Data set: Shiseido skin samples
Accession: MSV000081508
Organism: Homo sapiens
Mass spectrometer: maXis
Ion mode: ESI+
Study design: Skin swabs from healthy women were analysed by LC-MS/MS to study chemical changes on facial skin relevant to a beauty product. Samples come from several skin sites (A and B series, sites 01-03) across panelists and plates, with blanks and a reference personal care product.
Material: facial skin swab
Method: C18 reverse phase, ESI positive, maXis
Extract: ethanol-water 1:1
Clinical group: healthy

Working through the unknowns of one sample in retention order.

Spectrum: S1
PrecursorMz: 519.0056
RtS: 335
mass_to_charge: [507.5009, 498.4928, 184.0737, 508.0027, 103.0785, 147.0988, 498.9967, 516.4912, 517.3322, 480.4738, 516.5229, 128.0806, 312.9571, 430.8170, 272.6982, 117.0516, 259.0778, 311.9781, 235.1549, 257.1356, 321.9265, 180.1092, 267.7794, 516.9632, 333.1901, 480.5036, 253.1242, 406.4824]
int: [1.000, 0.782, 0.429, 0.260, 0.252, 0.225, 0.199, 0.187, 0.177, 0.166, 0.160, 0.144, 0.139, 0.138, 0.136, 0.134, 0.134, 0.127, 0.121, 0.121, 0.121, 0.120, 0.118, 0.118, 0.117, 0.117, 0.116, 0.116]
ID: Mass differences fit HF to 498.9967.

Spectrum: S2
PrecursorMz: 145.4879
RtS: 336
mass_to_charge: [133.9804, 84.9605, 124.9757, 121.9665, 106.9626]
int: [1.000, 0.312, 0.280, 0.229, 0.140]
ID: Reads as inorganic or metal-containing ion. This scan alone may not settle the call.

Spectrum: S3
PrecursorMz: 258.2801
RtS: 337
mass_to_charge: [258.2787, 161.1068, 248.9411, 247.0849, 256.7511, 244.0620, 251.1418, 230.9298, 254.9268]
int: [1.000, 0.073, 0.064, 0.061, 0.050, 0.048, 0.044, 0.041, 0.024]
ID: Best ion formula, uncertain: C16H36NO+. This scan alone may not settle the call.

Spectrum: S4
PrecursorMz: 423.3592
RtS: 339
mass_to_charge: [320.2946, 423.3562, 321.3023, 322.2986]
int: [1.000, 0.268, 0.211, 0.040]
annotation: ["C21H38NO+", "C25H47N2O3+ (precursor)", null, null]
ID: [M+H]+ of C25H46N2O3; a weak lead is CCCCCC=CCC=CCCCCCCCC(=O)NCCC[N+](C)(C)CC(=O)[O-] or something close to it.
Chance of each structure for C25H46N2O3 [M+H]+: CCCCCC=CCC=CCCCCCCCC(=O)NCCC[N+](C)(C)CC(=O)[O-], p=0.55; other, p=0.45

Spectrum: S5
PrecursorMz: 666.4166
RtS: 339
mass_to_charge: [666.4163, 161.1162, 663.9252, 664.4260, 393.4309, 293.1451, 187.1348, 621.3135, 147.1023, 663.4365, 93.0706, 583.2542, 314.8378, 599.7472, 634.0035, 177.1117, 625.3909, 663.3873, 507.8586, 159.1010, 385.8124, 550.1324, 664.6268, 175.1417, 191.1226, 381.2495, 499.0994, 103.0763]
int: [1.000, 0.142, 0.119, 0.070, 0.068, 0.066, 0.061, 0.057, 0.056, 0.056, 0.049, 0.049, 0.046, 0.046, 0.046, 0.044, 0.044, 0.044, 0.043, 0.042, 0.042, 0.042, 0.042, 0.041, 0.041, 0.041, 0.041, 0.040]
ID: Unknown.

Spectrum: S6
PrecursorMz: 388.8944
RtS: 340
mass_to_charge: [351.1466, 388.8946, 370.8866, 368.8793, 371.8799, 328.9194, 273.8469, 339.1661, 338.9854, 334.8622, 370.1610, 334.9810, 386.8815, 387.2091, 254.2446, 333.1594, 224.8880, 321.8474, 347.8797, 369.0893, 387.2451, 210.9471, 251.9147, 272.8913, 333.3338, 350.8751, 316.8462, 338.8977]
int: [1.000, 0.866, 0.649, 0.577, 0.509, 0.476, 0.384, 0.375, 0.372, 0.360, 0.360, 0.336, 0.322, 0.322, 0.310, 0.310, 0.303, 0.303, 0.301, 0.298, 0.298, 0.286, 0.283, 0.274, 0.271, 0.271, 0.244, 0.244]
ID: Mass differences fit H2O to 370.8866, 3 H2O to 334.8622.

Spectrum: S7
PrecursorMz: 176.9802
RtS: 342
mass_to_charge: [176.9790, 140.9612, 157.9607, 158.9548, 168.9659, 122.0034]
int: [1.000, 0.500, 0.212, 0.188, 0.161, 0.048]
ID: Reads as inorganic or metal-containing ion. This scan alone may not settle the call.

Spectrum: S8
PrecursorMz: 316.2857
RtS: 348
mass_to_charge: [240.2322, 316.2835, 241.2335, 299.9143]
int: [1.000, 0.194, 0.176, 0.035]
annotation: ["C15H30NO+", "C18H38NO3+ (precursor)", null, null]
ID: Best ion formula, uncertain: C18H38NO3+. This scan alone may not settle the call.
Chance of each structure for C18H37NO3 [M+H]+: N,N-bis(2-hydroxyethyl)tetradecanamide, CCCCCCCCCCCCCC(=O)N(CCO)CCO, p=0.21; other, p=0.79

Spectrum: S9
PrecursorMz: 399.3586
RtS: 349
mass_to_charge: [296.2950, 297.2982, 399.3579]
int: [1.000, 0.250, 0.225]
annotation: ["C19H38NO+", null, "C23H47N2O3+ (precursor)"]
ID: [M+H]+ of C23H46N2O3; probably pendecamaine, CCCCCCCCCCCCCCCC(=O)NCCC[N+](C)(C)CC(=O)[O-] or a near isomer. Likely class: Carboxylic acids and derivatives.
Chance of each structure for C23H46N2O3 [M+H]+: pendecamaine, CCCCCCCCCCCCCCCC(=O)NCCC[N+](C)(C)CC(=O)[O-], p=0.80; other, p=0.20

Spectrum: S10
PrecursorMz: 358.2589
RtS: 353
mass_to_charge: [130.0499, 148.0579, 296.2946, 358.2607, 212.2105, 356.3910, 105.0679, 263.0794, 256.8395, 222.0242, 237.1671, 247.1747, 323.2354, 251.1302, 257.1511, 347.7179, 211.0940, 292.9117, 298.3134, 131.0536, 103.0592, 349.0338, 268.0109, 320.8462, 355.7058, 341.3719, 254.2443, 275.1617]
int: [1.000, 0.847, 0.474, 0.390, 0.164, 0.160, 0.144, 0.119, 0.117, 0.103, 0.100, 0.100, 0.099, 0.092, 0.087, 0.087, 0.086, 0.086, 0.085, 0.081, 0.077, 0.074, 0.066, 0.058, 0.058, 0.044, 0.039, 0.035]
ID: [M+H]+ of C19H35NO5; a weak lead is 2-(tetradecanoylamino)pentanedioic acid, CCCCCCCCCCCCCC(=O)NC(CCC(=O)O)C(=O)O or something close to it.

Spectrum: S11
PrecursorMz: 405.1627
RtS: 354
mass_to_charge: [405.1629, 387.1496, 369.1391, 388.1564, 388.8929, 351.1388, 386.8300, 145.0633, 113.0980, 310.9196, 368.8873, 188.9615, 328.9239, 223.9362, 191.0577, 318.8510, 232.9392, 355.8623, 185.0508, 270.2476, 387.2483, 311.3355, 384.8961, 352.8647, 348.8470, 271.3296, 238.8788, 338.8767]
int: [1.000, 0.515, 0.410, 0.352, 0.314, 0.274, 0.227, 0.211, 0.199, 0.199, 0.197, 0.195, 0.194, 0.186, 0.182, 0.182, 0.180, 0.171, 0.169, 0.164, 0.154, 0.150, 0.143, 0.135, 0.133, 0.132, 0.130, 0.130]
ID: Mass differences fit H2O to 387.1496, 2 H2O to 369.1391. Ranked ion formulas (unconfirmed): C15H25N4O9+ (score 0.26, explains 44%).

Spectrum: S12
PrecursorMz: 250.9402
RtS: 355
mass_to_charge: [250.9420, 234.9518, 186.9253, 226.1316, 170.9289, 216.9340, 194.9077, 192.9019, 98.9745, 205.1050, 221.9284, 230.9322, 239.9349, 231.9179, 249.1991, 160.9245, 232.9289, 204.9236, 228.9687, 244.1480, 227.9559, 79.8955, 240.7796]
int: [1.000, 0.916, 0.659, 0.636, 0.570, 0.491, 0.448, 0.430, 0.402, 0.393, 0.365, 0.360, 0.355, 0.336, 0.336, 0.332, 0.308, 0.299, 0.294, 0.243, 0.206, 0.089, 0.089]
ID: Mass differences fit H2O to 232.9289, HF to 230.9322, CH2O2 + H2O to 186.9253.

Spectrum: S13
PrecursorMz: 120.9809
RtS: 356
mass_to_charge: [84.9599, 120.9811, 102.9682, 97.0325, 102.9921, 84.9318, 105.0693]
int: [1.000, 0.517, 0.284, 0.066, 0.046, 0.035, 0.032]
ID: Reads as calcium adduct ion (CaCH5O4+). This scan alone may not settle the call.

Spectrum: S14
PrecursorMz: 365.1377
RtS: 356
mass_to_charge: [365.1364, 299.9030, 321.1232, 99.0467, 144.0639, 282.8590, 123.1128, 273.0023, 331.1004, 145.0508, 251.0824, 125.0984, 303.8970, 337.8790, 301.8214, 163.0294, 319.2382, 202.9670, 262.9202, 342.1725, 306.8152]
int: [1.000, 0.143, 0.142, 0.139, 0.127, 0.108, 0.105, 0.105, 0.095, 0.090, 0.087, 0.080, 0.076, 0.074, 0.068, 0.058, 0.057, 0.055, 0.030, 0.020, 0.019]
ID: Ion formula C20H22NaO5+; adduct and structure open. This ion alone may not settle the call.

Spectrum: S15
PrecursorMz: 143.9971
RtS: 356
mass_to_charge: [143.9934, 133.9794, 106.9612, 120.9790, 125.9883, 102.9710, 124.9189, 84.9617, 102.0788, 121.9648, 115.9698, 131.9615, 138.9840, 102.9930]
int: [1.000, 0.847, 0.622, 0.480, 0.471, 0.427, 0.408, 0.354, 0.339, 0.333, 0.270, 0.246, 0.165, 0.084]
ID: Reads as inorganic or metal-containing ion. This scan alone may not settle the call.

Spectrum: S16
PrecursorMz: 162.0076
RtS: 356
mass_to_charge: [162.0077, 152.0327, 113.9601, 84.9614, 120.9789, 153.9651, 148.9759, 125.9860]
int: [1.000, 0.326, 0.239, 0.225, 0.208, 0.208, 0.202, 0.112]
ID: Reads as inorganic or metal-containing ion. This scan alone may not settle the call.

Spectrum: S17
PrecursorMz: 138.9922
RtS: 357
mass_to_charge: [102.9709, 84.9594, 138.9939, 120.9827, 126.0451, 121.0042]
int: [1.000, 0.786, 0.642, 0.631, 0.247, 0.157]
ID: Reads as calcium adduct ion (CaCH7O5+).

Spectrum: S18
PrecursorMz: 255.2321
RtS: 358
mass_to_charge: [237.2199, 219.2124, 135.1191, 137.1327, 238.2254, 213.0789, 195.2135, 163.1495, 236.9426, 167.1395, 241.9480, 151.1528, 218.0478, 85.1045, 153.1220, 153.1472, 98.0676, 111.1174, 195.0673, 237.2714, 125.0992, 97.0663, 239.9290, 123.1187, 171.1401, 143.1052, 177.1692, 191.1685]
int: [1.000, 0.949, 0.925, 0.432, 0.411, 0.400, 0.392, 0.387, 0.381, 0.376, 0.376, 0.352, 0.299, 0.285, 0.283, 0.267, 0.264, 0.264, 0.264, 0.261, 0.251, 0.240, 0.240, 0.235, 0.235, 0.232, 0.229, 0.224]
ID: Ion formula C16H31O2+; adduct and structure open. Some main peaks are unassigned, so the spectrum may be mixed.

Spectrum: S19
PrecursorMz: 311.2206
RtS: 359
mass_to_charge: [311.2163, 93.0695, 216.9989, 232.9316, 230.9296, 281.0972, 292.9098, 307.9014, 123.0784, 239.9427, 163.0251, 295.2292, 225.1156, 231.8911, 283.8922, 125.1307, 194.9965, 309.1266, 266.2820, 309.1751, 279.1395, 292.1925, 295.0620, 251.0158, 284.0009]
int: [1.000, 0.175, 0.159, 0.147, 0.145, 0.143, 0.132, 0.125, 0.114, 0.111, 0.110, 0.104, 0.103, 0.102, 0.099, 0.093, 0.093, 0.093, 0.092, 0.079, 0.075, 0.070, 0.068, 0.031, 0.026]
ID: Ion formula C16H32NaO4+; adduct and structure open. This ion alone may not settle the call. Some main peaks are unassigned, so the spectrum may be mixed.
